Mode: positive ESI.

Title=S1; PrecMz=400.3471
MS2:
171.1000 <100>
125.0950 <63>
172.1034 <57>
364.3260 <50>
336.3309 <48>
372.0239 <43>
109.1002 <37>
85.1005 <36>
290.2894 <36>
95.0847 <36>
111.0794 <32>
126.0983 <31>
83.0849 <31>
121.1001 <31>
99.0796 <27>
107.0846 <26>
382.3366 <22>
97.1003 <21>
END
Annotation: Tentative composition C24H47O4+. What was isolated is the M+1 isotope of that ion. Confidence 0.73. Retention time: 424 s.

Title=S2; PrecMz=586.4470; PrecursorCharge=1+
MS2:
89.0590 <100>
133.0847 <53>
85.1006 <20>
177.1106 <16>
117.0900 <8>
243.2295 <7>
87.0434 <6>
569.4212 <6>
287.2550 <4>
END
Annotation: Tentatively CCCCCCCCCCCOCCOCCOCCOCCOCCOCCOCCOCCOCCO or a related isomer (C29H60O10, [M+NH4]+). Class: Organooxygen compounds. Confidence 0.61. Retention time: 324 s.
Possible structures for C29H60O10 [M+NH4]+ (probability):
CCCCCCCCCCCOCCOCCOCCOCCOCCOCCOCCOCCOCCO (0.61)
not listed (0.39)
Peaks:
85.1006 C6H13+
87.0434 C4H7O2+
89.0590 C4H9O2+
117.0900 C6H13O2+
133.0847 C6H13O3+
177.1106 C8H17O4+
243.2295 C15H31O2+
287.2550 C17H35O3+
569.4212 C29H61O10+ loss of NH3

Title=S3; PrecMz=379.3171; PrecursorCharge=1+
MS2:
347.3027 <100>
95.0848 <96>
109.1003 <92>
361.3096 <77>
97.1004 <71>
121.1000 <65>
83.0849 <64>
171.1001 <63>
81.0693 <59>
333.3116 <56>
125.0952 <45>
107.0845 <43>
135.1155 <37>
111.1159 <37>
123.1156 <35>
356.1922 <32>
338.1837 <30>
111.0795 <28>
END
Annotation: Tentative composition C24H43O3+. Confidence 0.83. Retention time: 406 s.
Peaks:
81.0693 C6H9+
83.0849 C6H11+
95.0848 C7H11+
97.1004 C7H13+
107.0845 C8H11+
109.1003 C8H13+
111.0795 C7H11O+
111.1159 C8H15+
121.1000 C9H13+
123.1156 C9H15+
125.0952 C8H13O+
135.1155 C10H15+
171.1001 C9H15O3+
333.3116 C23H41O+ loss of CH2O2

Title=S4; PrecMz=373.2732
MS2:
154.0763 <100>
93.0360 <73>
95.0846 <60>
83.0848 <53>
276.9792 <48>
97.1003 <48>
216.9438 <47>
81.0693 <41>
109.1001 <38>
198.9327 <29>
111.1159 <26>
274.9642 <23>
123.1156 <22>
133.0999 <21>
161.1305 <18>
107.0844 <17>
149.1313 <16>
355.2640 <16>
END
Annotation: Formula candidates: C21H41O3S+, score 0.25. Precursor loses H2O to 355.2640. Fragments with one fitting formula: 149.1313 C11H17+, 133.0999 C10H13+, 123.1156 C9H15+, 111.1159 C8H15+, 109.1001 C8H13+, 107.0844 C8H11+, 97.1003 C7H13+, 95.0846 C7H11+, 83.0848 C6H11+, 81.0693 C6H9+. Retention time: 314 s.

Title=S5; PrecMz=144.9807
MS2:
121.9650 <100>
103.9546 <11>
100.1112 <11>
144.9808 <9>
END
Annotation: Reads as iron adduct ion (FeC3H7NO2+). A better scan would help confirm this. Confidence 0.93. Retention time: 586 s.

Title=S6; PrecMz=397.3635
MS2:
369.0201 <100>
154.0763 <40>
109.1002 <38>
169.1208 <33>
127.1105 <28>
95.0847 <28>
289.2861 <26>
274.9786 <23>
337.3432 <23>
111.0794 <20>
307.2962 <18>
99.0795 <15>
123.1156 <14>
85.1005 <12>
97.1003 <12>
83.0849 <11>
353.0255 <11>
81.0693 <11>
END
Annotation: Composition C25H49O3+; not identified further. Confidence 0.99. Retention time: 448 s.
Peaks:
81.0693 C6H9+
83.0849 C6H11+
85.1005 C6H13+
95.0847 C7H11+
97.1003 C7H13+
99.0795 C6H11O+
109.1002 C8H13+
111.0794 C7H11O+
123.1156 C9H15+
127.1105 C8H15O+
169.1208 C10H17O2+
307.2962 C21H39O+ loss of C4H10O2
337.3432 C23H45O+ loss of C2H4O2

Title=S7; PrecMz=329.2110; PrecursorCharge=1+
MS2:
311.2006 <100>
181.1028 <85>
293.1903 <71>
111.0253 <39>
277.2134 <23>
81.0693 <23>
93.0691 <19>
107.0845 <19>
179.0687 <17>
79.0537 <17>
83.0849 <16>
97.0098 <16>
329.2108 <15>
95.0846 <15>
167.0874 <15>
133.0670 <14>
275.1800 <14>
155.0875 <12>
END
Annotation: Tentative composition C18H33O3S+. Confidence 0.76. Retention time: 272 s.
Peaks:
79.0537 C6H7+
81.0693 C6H9+
83.0849 C6H11+
93.0691 C7H9+
95.0846 C7H11+
97.0098 C5H5S+
107.0845 C8H11+
111.0253 C6H7S+
133.0670 C6H13OS+
155.0875 C9H15S+
167.0874 C10H15S+
181.1028 C11H17S+
275.1800 C18H27S+ loss of 3 H2O
277.2134 C18H29O2+ loss of H4OS
293.1903 C18H29OS+ loss of 2 H2O
311.2006 C18H31O2S+ loss of H2O
329.2108 C18H33O3S+ (precursor)

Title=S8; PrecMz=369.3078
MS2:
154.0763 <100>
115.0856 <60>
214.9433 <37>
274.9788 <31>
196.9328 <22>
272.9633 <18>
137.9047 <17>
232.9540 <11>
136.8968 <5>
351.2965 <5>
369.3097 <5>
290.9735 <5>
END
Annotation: Tentatively 3-hydroxyhexadecanoyl ornithine, CCCCCCCCCCCCCC(O)CC(=O)NC(CCCN)C(=O)O or a related isomer (C21H42N2O4, [M+H-H2O]+). Class: Carboxylic acids and derivatives. A better scan would help confirm this. Confidence 0.61. Retention time: 316 s.
Possible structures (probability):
3-hydroxyhexadecanoyl ornithine, CCCCCCCCCCCCCC(O)CC(=O)NC(CCCN)C(=O)O as [M+H-H2O]+ (0.06)
3-hydroxy-N-[(3R)-2-oxopiperidin-3-yl]hexadecanamide, CCCCCCCCCCCCCC(O)CC(=O)NC1CCCNC1=O as [M+H]+ (0.05)
not listed (0.89)
Peaks:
115.0856 C5H11N2O+
154.0763 C12H10+•
351.2965 C21H39N2O2+ loss of H2O
369.3097 C21H41N2O3+ (precursor)

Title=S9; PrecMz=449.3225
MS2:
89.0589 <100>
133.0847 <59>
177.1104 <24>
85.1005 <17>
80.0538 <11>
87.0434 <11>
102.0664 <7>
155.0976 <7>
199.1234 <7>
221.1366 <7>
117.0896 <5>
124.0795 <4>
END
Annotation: Fragments with one fitting formula: 133.0847 C6H13O3+, 89.0589 C4H9O2+, 87.0434 C4H7O2+, 85.1005 C6H13+. Retention time: 303 s.

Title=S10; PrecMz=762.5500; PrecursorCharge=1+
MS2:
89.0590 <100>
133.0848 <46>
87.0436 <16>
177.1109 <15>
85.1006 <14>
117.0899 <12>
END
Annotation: Tentative composition C37H80NO14+. Class: Organooxygen compounds. Confidence 0.60. Retention time: 323 s.
Possible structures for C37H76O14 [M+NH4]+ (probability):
CCCCCCCCCCOCC(C)OCCOCCOCCOCCOCCOCCOCCOCCOCCOCCOCCOCCO (in silico) (0.12)
CCCCCCCCCCCOCCOCCOCCOCCOCCOCCOCCOCCOCCOCCOCCOCCOCCO (0.03)
not listed (0.85)
Peaks:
85.1006 C6H13+
87.0436 C4H7O2+
89.0590 C4H9O2+
117.0899 C6H13O2+
133.0848 C6H13O3+
177.1109 C8H17O4+

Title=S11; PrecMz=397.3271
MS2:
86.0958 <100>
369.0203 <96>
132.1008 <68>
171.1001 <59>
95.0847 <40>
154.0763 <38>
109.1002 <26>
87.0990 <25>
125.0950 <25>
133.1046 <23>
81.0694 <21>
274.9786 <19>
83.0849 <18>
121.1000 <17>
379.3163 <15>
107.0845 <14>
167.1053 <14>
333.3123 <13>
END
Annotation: Precursor loses H2O to 379.3163, CH2O2 + H2O to 333.3123. Fragments with one fitting formula: 171.1001 C9H15O3+, 167.1053 C10H15O2+, 132.1008 C6H14NO2+, 125.0950 C8H13O+, 121.1000 C9H13+, 109.1002 C8H13+, 107.0845 C8H11+, 95.0847 C7H11+, 86.0958 C5H12N+, 83.0849 C6H11+, 81.0694 C6H9+. Retention time: 405 s.

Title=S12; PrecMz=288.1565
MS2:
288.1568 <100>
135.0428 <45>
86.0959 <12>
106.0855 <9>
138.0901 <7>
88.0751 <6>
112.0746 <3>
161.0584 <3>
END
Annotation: Likely Piperanine, O=C(C=CCCc1ccc2c(c1)OCO2)N1CCCCC1 (C17H21NO3, [M+H]+). Class: Benzodioxoles. Confidence 0.83. Retention time: 252 s.
Possible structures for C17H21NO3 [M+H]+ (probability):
Piperanine, O=C(C=CCCc1ccc2c(c1)OCO2)N1CCCCC1 (0.83)
not listed (0.17)
Peaks:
86.0959 C5H12N+ (*N1CCCCC1)
88.0751 C4H10NO+
106.0855 C4H12NO2+
112.0746 C6H10NO+ (*C(=O)N1CCCCC1)
135.0428 C8H7O2+ methylenedioxybenzyl or methoxybenzoyl
138.0901 C8H12NO+ (*C=CC(=O)N1CCCCC1)
161.0584 C10H9O2+
288.1568 C17H22NO3+ (precursor)

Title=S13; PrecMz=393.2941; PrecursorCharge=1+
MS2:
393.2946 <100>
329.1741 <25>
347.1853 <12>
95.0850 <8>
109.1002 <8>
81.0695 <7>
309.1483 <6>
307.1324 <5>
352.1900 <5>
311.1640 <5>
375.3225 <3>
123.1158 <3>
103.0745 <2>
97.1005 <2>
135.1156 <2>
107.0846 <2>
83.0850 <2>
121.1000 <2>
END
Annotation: Tentative composition C22H42NaO4+. A better scan would help confirm this. Retention time: 398 s.

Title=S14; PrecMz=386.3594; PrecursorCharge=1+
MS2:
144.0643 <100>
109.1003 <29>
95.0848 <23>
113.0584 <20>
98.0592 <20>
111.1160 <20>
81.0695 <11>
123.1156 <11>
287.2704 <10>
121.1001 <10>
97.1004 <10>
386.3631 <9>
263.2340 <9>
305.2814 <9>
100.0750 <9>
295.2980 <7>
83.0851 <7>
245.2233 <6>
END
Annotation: Tentative composition C23H48NO3+. Confidence 0.89. Retention time: 393 s.
Peaks:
81.0695 C6H9+
83.0851 C6H11+
95.0848 C7H11+
97.1004 C7H13+
98.0592 C5H8NO+
100.0750 C5H10NO+
109.1003 C8H13+
111.1160 C8H15+
113.0584 C6H9O2+
121.1001 C9H13+
123.1156 C9H15+
287.2704 C21H35+ loss of C2H13NO3
305.2814 C21H37O+ loss of C2H11NO2
386.3631 C23H48NO3+ (precursor)

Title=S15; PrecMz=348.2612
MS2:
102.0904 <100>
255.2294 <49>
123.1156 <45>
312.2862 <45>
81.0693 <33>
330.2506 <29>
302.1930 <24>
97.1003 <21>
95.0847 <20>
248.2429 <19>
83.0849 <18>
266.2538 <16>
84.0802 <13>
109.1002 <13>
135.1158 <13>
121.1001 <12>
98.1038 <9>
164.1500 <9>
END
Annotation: Formula candidates: C20H34N3O2+, score 0.89. If right, neutral C20H33N3O2, [M+H]+. If C20H34N3O2+: fragment formulas: 330.2506 C20H32N3O+, 255.2294 C16H31O2+, 135.1158 C10H15+, 123.1156 C9H15+, 121.1001 C9H13+, 109.1002 C8H13+, 102.0904 C5H12NO+, 97.1003 C7H13+, 95.0847 C7H11+, 84.0802 C5H10N+, 83.0849 C6H11+, 81.0693 C6H9+. Precursor loses H2O to 330.2506. Retention time: 303 s.

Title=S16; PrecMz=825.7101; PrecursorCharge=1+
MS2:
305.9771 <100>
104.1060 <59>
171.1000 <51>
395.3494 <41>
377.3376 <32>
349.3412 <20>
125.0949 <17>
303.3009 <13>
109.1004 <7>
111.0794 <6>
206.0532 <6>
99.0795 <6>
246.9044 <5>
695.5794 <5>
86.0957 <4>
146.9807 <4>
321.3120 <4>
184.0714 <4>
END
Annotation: Fragments with one fitting formula: 171.1000 C9H15O3+, 125.0949 C8H13O+, 111.0794 C7H11O+, 109.1004 C8H13+, 104.1060 C5H14NO+, 99.0795 C6H11O+. Retention time: 436 s.

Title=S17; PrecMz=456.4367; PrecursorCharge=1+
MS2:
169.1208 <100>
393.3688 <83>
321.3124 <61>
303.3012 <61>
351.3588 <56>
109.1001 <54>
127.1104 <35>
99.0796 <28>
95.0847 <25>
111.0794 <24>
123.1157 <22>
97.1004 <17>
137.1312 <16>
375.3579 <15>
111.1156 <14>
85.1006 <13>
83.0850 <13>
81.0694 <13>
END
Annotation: Likely formula C28H54O3 ([M+NH4]+, ion C28H58NO3+). Confidence 0.83. Retention time: 455 s.
Peaks:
81.0694 C6H9+
83.0850 C6H11+
85.1006 C6H13+
95.0847 C7H11+
97.1004 C7H13+
99.0796 C6H11O+
109.1001 C8H13+
111.0794 C7H11O+
111.1156 C8H15+
123.1157 C9H15+
127.1104 C8H15O+
137.1312 C10H17+
169.1208 C10H17O2+
351.3588 C24H47O+
375.3579 C26H47O+ loss of C2H11NO2
393.3688 C26H49O2+ loss of C2H9NO

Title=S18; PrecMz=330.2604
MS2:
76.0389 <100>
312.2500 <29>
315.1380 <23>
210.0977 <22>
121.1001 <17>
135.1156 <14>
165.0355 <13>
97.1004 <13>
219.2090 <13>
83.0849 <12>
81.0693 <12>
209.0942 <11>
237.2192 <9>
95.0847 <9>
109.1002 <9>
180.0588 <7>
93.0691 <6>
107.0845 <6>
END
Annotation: Tentatively 3-hydroxyhexadecanoyl glycine, CCCCCCCCCCCCCC(O)CC(=O)NCC(=O)O or a related isomer (C18H35NO4, [M+H]+). Class: Carboxylic acids and derivatives. Confidence 0.59. Retention time: 315 s.
Possible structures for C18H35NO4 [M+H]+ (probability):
3-hydroxyhexadecanoyl glycine, CCCCCCCCCCCCCC(O)CC(=O)NCC(=O)O (0.59)
CCCCCCCCCC(O)CCCCCC(=O)NCC(=O)O (in silico) (0.03)
not listed (0.38)
Peaks:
76.0389 C2H6NO2+
81.0693 C6H9+
83.0849 C6H11+
93.0691 C7H9+
95.0847 C7H11+
97.1004 C7H13+
107.0845 C8H11+
109.1002 C8H13+
121.1001 C9H13+
135.1156 C10H15+
219.2090 C16H27+
237.2192 C16H29O+ loss of C2H7NO3
312.2500 C18H34NO3+ loss of H2O

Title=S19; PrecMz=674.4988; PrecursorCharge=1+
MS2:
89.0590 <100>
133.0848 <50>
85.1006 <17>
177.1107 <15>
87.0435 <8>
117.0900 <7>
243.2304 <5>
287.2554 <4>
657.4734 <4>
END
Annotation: Tentatively CCCCCCCCCCCOCCOCCOCCOCCOCCOCCOCCOCCOCCOCCOCCO or a related isomer (C33H68O12, [M+NH4]+). Class: Organooxygen compounds. Confidence 0.62. Retention time: 324 s.
Possible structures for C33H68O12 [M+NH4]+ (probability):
CCCCCCCCCCCOCCOCCOCCOCCOCCOCCOCCOCCOCCOCCOCCO (0.62)
not listed (0.38)
Peaks:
85.1006 C6H13+
87.0435 C4H7O2+
89.0590 C4H9O2+
117.0900 C6H13O2+
133.0848 C6H13O3+
177.1107 C8H17O4+
243.2304 C15H31O2+
287.2554 C17H35O3+
657.4734 C33H69O12+ loss of NH3

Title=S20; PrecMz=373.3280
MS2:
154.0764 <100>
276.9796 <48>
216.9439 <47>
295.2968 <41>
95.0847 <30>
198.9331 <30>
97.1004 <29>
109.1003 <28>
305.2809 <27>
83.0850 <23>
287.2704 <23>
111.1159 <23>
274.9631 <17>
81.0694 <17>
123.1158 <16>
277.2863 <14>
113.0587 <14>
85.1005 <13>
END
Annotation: Likely formula C22H44O4 ([M+H]+, ion C22H45O4+). Class: Fatty Acyls. Confidence 0.98. Retention time: 395 s.
Peaks:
81.0694 C6H9+
83.0850 C6H11+
85.1005 C6H13+
95.0847 C7H11+
97.1004 C7H13+
109.1003 C8H13+
111.1159 C8H15+
113.0587 C6H9O2+
123.1158 C9H15+
277.2863 C20H37+ loss of C2H8O4
287.2704 C21H35+ loss of CH10O4
295.2968 C20H39O+ loss of C2H6O3
305.2809 C21H37O+ loss of CH8O3

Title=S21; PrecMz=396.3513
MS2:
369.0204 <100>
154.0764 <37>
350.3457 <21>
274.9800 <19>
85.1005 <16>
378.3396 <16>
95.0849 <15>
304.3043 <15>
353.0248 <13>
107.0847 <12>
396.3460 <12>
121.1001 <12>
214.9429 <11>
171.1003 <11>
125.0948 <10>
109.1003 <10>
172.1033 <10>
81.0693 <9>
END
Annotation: Composition C25H47O3+; not identified further. What was isolated is the M+1 isotope of that ion. Retention time: 439 s.

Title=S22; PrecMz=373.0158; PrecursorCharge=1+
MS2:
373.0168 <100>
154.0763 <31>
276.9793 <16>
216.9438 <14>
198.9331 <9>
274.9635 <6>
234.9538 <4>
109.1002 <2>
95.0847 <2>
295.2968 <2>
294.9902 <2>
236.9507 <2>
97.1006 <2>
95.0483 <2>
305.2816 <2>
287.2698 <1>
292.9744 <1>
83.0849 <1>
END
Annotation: Reads as inorganic or metal-containing ion. Confidence 0.80. Retention time: 391 s.

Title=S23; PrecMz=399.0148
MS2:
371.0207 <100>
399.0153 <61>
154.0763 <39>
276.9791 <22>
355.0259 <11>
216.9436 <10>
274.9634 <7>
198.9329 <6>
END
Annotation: Formula candidates: C15H16BrN2O6+, score 0.15; C21H13Cl2O4+, score 0.11. Precursor loses CO to 371.0207, CO2 to 355.0259. Retention time: 447 s.

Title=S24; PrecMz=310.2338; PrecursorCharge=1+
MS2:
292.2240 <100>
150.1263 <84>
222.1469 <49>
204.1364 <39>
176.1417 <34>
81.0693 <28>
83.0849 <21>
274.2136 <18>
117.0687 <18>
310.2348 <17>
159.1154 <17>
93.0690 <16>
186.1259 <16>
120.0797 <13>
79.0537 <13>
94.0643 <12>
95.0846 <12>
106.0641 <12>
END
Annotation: Likely formula C18H31NO3 ([M+H]+, ion C18H32NO3+). Confidence 0.84. Retention time: 307 s.
Possible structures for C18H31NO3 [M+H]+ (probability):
8-(3-hydroxyimino-2-pentylcyclopenten-1-yl)octanoic acid, CCCCCC1=C(CCCCCCCC(=O)O)CCC1=NO (0.31)
not listed (0.69)
Peaks:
79.0537 C6H7+
81.0693 C6H9+
83.0849 C6H11+
93.0690 C7H9+
94.0643 C6H8N+
95.0846 C7H11+
106.0641 C7H8N+
117.0687 C9H9+
120.0797 C8H10N+
150.1263 C10H16N+
159.1154 C12H15+
176.1417 C12H18N+
222.1469 C13H20NO2+ loss of C5H12O
274.2136 C18H28NO+ loss of 2 H2O
292.2240 C18H30NO2+ loss of H2O
310.2348 C18H32NO3+ (precursor)

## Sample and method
Organism: Homo sapiens
Instrument: Q Exactive
Sample: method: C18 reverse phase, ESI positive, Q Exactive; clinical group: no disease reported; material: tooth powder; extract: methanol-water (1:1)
Title: phase2 1000 teeth
